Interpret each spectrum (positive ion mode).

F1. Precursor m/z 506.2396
161.0591;217 "C10H9O2+"
213.0863;138
259.1003;142 "C8H19O9+"
337.1786;103 "C22H25O3+"
367.1891;169 "C23H27O4+"
375.1835;540
376.1814;106
423.1765;85 "C25H27O6+ loss of CH9NO3"
425.1960;780 "C25H29O6+ loss of CH7NO3"
426.2039;203
427.2071;219 "C25H31O6+ loss of CH5NO3"
469.1816;422
470.1822;132
471.1450;90
471.1998;999 "C26H31O8+ loss of H2O + NH3"
472.2019;386
489.2155;105 "C26H33O9+ loss of NH3"
506.2332;147 "C26H36NO9+ (precursor)"
Call: Ion formula probably C26H36NO9+. Retention time: 154 s.

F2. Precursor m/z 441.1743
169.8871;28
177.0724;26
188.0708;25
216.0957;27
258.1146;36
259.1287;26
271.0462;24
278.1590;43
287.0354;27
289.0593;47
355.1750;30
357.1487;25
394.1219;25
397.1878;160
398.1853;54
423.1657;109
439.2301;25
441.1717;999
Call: Ion formula probably C19H30NaO10+. A better scan would help confirm this. Retention time: 156 s.

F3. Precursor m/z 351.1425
127.0009;144 "C3H4NaO4+"
188.0291;11
199.0268;12
243.0549;10
247.1311;352
248.1367;51
261.0649;23
265.1417;163 "C13H22NaO4+ loss of C3H2O3"
266.1469;23
288.1664;12
299.1163;12
300.0676;7
304.1612;8
341.6629;8
349.1458;20
351.1414;999 "C16H24NaO7+ (precursor)"
Call: Likely formula C16H24O7 ([M+Na]+, ion C16H24NaO7+). Retention time: 158 s.

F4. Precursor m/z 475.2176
85.0308;194
87.0418;121
97.0297;73
99.0423;80
109.0281;131 "C6H5O2+"
123.1159;173 "C9H15+"
127.0396;298 "C6H7O3+"
145.0484;160 "C6H9O4+"
149.1335;92 "C11H17+"
159.0289;193 "C6H7O5+"
191.1427;180 "C13H19O+"
207.1410;158
209.1558;189
227.1649;999 "C13H23O3+"
228.1735;150
229.0901;70 "C7H17O8+"
231.0560;71
455.1251;81
Call: Likely formula C22H34O11 ([M+H]+, ion C22H35O11+). Retention time: 163 s.

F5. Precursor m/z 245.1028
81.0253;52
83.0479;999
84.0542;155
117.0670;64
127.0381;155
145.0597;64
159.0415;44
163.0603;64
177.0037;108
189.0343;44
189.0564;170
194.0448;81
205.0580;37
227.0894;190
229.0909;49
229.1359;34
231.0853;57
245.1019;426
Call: Tentative formulas, best first: C12H13N4O2+ (score 0.42, explains 46%). Retention time: 165 s.

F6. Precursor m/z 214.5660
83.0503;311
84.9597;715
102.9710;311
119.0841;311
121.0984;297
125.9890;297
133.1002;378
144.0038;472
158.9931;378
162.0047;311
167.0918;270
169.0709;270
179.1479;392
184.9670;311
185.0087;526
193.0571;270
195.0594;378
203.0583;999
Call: Unassigned. Retention time: 165 s.

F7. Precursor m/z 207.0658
104.0115;38
119.0485;320 "C8H7O+ loss of C3H4O3"
120.0526;80
121.0324;43
135.0432;69 "C8H7O2+ loss of C3H4O2"
144.0010;40
147.0435;488 "C9H7O2+ loss of C2H4O2"
148.0483;55
157.0394;40
174.9794;52
175.0409;423
176.0438;72
177.0076;38
179.0698;43 "C10H11O3+ loss of CO"
183.9840;40
191.1432;48
203.9548;48
207.0654;999 "C11H11O4+ (precursor)"
Call: [M+H-H2O]+ of C11H12O5; best candidate, uncertain: Sinapic acid, COc1cc(C=CC(=O)O)cc(OC)c1O. A better scan would help confirm this. Retention time: 169 s.
Structure candidates for C11H12O5 [M+H-H2O]+, most likely first: Sinapic acid, COc1cc(C=CC(=O)O)cc(OC)c1O: 0.61 | other: 0.39

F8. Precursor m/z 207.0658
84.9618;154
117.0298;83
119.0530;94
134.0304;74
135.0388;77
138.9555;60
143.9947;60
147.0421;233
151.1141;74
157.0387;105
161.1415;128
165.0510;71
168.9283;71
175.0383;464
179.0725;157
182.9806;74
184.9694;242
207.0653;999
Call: Composition C11H11O4+; not identified further. May be an in-source fragment. Retention time: 175 s.

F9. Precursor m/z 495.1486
93.0725;206
109.1018;312 "C8H13+"
177.0538;541 "C10H9O3+"
207.0659;240 "C11H11O4+"
229.0917;290 "C7H17O8+"
231.1381;190 "C15H19O2+"
246.1308;212
293.1072;195
316.0668;229
355.2130;195
383.0408;296
409.1151;999 "C19H21O10+ loss of C2H7NaO2"
410.1222;357
452.1315;296
455.2296;257
461.9357;195
475.2034;195
495.1478;843 "C21H28NaO12+ (precursor)"
Call: Likely formula C21H28O12 ([M+Na]+, ion C21H28NaO12+). A better scan would help confirm this. Retention time: 176 s.
Structure candidates for C21H28O12 [M+Na]+, most likely first: COc1cc(C=CC(=O)OCC2OC(OC(C)(C)C(=O)O)C(O)C(O)C2O)cc(OC)c1O: 0.40 | other: 0.60

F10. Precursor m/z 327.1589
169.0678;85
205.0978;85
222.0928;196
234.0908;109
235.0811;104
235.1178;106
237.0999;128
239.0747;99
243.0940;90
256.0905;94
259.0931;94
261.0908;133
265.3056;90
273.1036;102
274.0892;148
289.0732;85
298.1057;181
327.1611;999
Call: Ion formula probably C20H23O4+. A better scan would help confirm this. Retention time: 181 s.

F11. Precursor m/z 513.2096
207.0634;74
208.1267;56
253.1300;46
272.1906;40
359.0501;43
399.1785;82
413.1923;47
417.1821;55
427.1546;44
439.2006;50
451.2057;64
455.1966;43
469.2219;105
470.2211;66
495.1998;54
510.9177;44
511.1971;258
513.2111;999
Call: Ion formula probably C26H34NaO9+. A better scan would help confirm this. Retention time: 181 s.

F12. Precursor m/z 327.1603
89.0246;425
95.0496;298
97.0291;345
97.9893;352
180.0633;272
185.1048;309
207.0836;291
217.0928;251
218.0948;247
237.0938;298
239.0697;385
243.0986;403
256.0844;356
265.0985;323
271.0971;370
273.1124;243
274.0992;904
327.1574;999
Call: Ion formula probably C20H23O4+. Some main peaks are unassigned, so the spectrum may be mixed. Retention time: 182 s.

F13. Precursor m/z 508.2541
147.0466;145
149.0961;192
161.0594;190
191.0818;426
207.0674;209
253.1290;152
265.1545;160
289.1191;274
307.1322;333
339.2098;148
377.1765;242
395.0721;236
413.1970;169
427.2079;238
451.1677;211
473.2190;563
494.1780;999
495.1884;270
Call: Ion formula probably C26H38NO9+. A better scan would help confirm this. Some main peaks are unassigned, so the spectrum may be mixed. Retention time: 183 s.

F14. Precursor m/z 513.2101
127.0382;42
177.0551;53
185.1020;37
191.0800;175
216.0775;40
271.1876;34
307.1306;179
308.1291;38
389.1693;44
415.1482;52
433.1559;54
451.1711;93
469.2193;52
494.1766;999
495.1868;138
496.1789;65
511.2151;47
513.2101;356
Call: Ion formula probably C26H34NaO9+. A better scan would help confirm this. Some main peaks are unassigned, so the spectrum may be mixed. Retention time: 184 s.

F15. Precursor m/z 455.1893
85.0298;10
93.0691;14
109.0276;11
121.1006;17
191.1444;11
207.0642;11
207.1382;22 "C13H19O2+"
209.1535;16
241.0684;9
293.1331;12
351.1428;29
352.1466;17
369.1532;451
370.1581;85
382.1501;11
388.8889;10
434.6718;53
455.1894;999 "C20H32NaO10+ (precursor)"
Call: Ion formula probably C20H32NaO10+. Retention time: 187 s.

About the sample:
Organism: Citrus sinensis
MS platform: maXis 4G
Preparation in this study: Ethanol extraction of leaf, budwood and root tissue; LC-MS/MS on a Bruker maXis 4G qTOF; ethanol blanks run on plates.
Setting: orchard grove
Disease rating: 3
Genotype: rootstock Swingle
Extract: ethanol
Material: Leaf
Strain: Hamlin scion
Project: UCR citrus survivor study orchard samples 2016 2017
